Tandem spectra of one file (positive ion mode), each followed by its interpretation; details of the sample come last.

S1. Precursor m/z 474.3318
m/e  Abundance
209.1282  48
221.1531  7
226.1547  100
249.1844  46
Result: Candidate ion formulas, none certain: C27H44N3O4+, score 0.28. Eluted at 221 s.

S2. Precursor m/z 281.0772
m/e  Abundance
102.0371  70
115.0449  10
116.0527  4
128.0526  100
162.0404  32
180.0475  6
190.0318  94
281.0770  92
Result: Tentatively CN1CCSC1C1CSC(c2ccccc2O)=N1 (C13H16N2OS2, [M+H]+). Estimated probability 0.67. Eluted at 221 s.
Candidates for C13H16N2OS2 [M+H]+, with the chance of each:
- CN1CCSC1C1CSC(c2ccccc2O)=N1: 0.67
- something else: 0.33
Assigned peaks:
- 102.0371 C4H8NS+
- 116.0527 C5H10NS+
- 128.0526 C6H10NS+
- 162.0404 C6H12NS2+
- 180.0475 C9H10NOS+
- 190.0318 C10H8NOS+ (C3H9NS lost)
- 281.0770 C13H17N2OS2+ precursor

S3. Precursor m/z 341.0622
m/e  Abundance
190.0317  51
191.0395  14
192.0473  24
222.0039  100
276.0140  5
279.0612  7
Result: Ion C14H17N2O4S2+, likely [M+H]+ of C14H16N2O4S2; structure open. Class: Carboxylic acids and derivatives. Estimated probability 0.90. Eluted at 221 s.
Assigned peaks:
- 190.0317 C10H8NOS+
- 191.0395 C10H9NOS+•
- 192.0473 C10H10NOS+
- 222.0039 C10H8NOS2+
- 276.0140 C13H10NO2S2+ (CH7NO2 lost)
- 279.0612 C13H15N2OS2+ (CH2O3 lost)

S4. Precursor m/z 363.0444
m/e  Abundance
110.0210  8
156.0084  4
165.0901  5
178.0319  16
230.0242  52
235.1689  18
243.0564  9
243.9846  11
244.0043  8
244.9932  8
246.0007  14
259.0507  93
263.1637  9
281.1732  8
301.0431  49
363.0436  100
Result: Ion C14H16N2NaO4S2+, likely [M+Na]+ of C14H16N2O4S2; structure open. Class: Carboxylic acids and derivatives. Another ion of the same compound would help confirm this. Estimated probability 0.84. Eluted at 223 s.
Assigned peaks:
- 110.0210 C3H5NNaO2+
- 165.0901 C10H13O2+
- 178.0319 C9H8NOS+
- 230.0242 C10H9NNaO2S+
- 243.0564 C11H12N2NaOS+
- 243.9846 C9H8O4S2+•
- 244.0043 C10H7NNaO3S+
- 244.9932 C9H9O4S2+
- 246.0007 C10H9NNaOS2+
- 259.0507 C11H12N2NaO2S+
- 301.0431 C13H14N2NaOS2+ (CH2O3 lost)
- 363.0436 C14H16N2NaO4S2+ precursor

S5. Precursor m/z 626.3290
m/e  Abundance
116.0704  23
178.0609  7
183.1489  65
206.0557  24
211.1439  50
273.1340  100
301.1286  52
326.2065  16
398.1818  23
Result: Ion C31H44N7O7+, likely [M+H]+ of C31H43N7O7; structure open. Estimated probability 0.82. Eluted at 223 s.
Assigned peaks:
- 116.0704 C5H10NO2+
- 178.0609 C8H8N3O2+
- 183.1489 C10H19N2O+
- 206.0557 C9H8N3O3+
- 211.1439 C11H19N2O2+
- 326.2065 C16H28N3O4+
- 398.1818 C20H24N5O4+

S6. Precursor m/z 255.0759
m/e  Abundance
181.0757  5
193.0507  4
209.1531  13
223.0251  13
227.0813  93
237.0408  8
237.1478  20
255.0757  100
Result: Ion formula probably C14H11N2O3+. Estimated probability 0.62. Eluted at 225 s.
Assigned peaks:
- 181.0757 C12H9N2+ (C2H2O3 lost)
- 227.0813 C13H11N2O2+ (CO lost)
- 255.0757 C14H11N2O3+ precursor

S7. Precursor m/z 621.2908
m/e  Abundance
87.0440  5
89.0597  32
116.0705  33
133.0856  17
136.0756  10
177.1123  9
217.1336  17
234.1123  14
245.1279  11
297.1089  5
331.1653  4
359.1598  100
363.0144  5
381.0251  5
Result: Ion C33H41N4O8+, likely [M+H]+ of C33H40N4O8; structure open. Class: Carboxylic acids and derivatives. Estimated probability 0.87. Eluted at 233 s.
Assigned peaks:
- 87.0440 C4H7O2+
- 116.0705 C5H10NO2+
- 136.0756 C8H10NO+
- 217.1336 C13H17N2O+
- 234.1123 C13H16NO3+
- 245.1279 C14H17N2O2+
- 297.1089 C13H17N2O6+
- 331.1653 C18H23N2O4+
- 359.1598 C19H23N2O5+

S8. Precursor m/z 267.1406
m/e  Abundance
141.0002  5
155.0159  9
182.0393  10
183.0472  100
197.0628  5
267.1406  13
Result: Candidate ion formulas, none certain: C15H23O2S+, score 0.84. Assuming C15H23O2S+: main product ions: 197.0628 C10H13O2S+, 183.0472 C9H11O2S+, 155.0159 C7H7O2S+, 141.0002 C6H5O2S+. Eluted at 235 s.

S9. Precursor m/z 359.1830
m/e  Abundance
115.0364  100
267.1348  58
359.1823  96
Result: Ion formula probably C19H28NaO5+. Estimated probability 0.66. Eluted at 235 s.
Assigned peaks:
- 115.0364 C3H8NaO3+
- 267.1348 C16H20NaO2+ (C3H8O3 lost)
- 359.1823 C19H28NaO5+ precursor

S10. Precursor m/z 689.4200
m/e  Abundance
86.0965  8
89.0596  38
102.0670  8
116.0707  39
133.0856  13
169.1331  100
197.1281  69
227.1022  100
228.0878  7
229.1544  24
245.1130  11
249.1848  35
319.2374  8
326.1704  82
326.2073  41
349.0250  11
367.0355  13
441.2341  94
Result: By mass alone: 116.0707 C5H10NO2+, 89.0596 C4H9O2+, 86.0965 C5H12N+. Commonly read as 89.0596 (polyethylene glycol unit), though other structures fit. Eluted at 236 s.

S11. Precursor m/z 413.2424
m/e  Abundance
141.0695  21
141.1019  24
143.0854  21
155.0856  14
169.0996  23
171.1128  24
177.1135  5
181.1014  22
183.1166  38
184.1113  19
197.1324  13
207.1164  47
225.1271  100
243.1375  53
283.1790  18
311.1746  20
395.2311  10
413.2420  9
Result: Ion formula probably C24H33N2O4+. Estimated probability 0.81. Eluted at 236 s.
Assigned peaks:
- 141.0695 C11H9+
- 141.1019 C7H13N2O+
- 143.0854 C11H11+
- 155.0856 C12H11+
- 171.1128 C8H15N2O2+
- 181.1014 C14H13+
- 183.1166 C14H15+
- 184.1113 C13H14N+
- 197.1324 C15H17+
- 207.1164 C16H15+
- 225.1271 C16H17O+
- 243.1375 C16H19O2+
- 283.1790 C18H23N2O+
- 311.1746 C19H23N2O2+
- 395.2311 C24H31N2O3+ (H2O lost)
- 413.2420 C24H33N2O4+ precursor

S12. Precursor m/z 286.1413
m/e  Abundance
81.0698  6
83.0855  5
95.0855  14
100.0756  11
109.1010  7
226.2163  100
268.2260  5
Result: By mass alone: 109.1010 C8H13+, 95.0855 C7H11+, 81.0698 C6H9+. Eluted at 238 s.

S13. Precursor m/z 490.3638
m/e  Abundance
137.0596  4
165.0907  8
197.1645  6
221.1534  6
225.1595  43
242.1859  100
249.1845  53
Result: Candidate ion formulas, none certain: C28H48N3O4+, score 0.52. If right, neutral C28H47N3O4, [M+H]+. Assuming C28H48N3O4+: main product ions: 249.1845 C16H25O2+, 242.1859 C12H24N3O2+, 225.1595 C12H21N2O2+, 221.1534 C14H21O2+, 197.1645 C11H21N2O+, 165.0907 C10H13O2+, 137.0596 C8H9O2+. Eluted at 239 s.

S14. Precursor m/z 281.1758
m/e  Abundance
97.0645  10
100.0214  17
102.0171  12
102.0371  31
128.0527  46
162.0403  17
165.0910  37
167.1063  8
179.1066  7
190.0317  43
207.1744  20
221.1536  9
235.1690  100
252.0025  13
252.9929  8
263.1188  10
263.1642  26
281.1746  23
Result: Ion C16H25O4+, likely [M+H]+ of C16H24O4; structure open. Estimated probability 0.88. Eluted at 240 s.
Assigned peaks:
- 97.0645 C6H9O+
- 165.0910 C10H13O2+
- 167.1063 C10H15O2+
- 179.1066 C11H15O2+
- 207.1744 C14H23O+ (C2H2O3 lost)
- 221.1536 C14H21O2+ (C2H4O2 lost)
- 235.1690 C15H23O2+ (CH2O2 lost)
- 263.1642 C16H23O3+ (H2O lost)
- 281.1746 C16H25O4+ precursor

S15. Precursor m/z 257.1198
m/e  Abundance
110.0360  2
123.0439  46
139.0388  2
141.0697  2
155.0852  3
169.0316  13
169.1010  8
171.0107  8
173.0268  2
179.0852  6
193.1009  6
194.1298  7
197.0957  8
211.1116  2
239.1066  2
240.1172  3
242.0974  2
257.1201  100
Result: By mass alone: 139.0388 C7H7O3+. Candidate ion formulas, none certain: C13H21O3S+, score 0.33. Eluted at 241 s.

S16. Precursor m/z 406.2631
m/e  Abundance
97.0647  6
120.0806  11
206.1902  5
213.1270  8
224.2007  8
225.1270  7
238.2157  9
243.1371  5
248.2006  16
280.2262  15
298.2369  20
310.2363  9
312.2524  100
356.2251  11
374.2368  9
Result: By mass alone: 120.0806 C8H10N+. Candidate ion formulas, none certain: C20H40NO5S+, score 0.22. Eluted at 242 s.

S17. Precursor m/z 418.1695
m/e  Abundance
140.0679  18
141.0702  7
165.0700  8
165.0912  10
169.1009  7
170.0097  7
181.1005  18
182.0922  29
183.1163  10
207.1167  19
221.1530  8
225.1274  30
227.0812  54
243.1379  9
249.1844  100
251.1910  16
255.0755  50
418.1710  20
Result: By mass alone: 169.1009 C13H13+. Eluted at 242 s.

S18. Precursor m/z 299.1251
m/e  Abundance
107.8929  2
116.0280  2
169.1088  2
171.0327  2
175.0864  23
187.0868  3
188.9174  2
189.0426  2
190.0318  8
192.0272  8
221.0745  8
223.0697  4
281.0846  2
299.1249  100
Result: Composition C16H20NaO4+; not identified further. Another ion of the same compound would help confirm this. Eluted at 244 s.

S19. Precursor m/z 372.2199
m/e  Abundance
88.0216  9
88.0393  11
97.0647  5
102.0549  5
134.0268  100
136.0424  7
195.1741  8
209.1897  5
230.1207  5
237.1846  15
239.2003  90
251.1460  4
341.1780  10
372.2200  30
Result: Ion formula probably C19H34NO4S+. Estimated probability 0.68. Eluted at 248 s.
Assigned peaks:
- 88.0216 C3H6NS+
- 88.0393 C3H6NO2+
- 97.0647 C6H9O+
- 102.0549 C4H8NO2+
- 134.0268 C4H8NO2S+
- 136.0424 C4H10NO2S+
- 195.1741 C13H23O+
- 209.1897 C14H25O+
- 230.1207 C11H20NO2S+
- 237.1846 C15H25O2+
- 239.2003 C15H27O2+
- 251.1460 C15H23OS+
- 341.1780 C18H29O4S+ (CH5N lost)
- 372.2200 C19H34NO4S+ precursor

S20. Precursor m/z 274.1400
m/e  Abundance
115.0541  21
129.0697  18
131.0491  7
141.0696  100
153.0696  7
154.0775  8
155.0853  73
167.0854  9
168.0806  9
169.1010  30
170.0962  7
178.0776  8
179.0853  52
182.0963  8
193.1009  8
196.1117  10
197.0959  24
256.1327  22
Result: No annotation. Eluted at 249 s.

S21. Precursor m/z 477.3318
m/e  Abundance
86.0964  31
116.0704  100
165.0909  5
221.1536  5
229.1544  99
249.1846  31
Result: Ion formula probably C27H45N2O5+. Estimated probability 0.68. Eluted at 250 s.
Assigned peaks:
- 86.0964 C5H12N+
- 116.0704 C5H10NO2+
- 165.0909 C10H13O2+
- 221.1536 C14H21O2+
- 229.1544 C11H21N2O3+
- 249.1846 C16H25O2+

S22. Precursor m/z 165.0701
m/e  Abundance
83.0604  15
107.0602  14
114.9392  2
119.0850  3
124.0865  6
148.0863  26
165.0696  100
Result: Composition C13H9+; not identified further. May be an in-source fragment. Eluted at 253 s.

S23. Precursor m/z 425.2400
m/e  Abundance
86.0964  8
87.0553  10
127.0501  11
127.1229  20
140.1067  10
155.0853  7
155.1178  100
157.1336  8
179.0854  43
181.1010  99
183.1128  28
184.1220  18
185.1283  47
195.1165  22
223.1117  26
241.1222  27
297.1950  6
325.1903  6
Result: By mass alone: 157.1336 C8H17N2O+, 155.1178 C8H15N2O+, 155.0853 C12H11+, 127.1229 C7H15N2+, 127.0501 C5H7N2O2+, 87.0553 C3H7N2O+, 86.0964 C5H12N+. Eluted at 254 s.

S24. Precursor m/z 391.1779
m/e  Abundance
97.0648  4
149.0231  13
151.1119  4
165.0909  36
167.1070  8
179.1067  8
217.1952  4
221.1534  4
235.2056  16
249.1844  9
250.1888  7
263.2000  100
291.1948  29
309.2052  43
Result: Candidate ion formulas, none certain: C18H31O7S+, score 0.19. Eluted at 254 s.

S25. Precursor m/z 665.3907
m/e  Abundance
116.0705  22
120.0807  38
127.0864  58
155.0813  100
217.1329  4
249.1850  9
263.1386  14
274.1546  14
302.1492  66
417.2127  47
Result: By mass alone: 120.0807 C8H10N+, 116.0705 C5H10NO2+. Commonly read as 120.0807 (phenylalanine immonium), though other structures fit. Eluted at 254 s.

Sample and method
Species: Pseudomonas
Acquired on: Q Exactive
Data set: Fractions Pseudomonas
